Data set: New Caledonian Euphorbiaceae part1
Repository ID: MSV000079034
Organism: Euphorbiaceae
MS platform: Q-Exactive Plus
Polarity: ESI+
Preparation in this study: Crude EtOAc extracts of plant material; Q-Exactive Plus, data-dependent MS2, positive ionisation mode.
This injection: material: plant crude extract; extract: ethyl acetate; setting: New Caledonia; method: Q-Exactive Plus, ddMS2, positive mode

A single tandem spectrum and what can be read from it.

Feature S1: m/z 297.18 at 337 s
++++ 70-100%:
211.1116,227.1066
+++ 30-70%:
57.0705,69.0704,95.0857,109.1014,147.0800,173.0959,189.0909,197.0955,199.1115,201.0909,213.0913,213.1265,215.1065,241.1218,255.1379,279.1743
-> Low-mass fragments fit 109.1014 C8H13+, 95.0857 C7H11+, 69.0704 C5H9+, 57.0705 C4H9+.
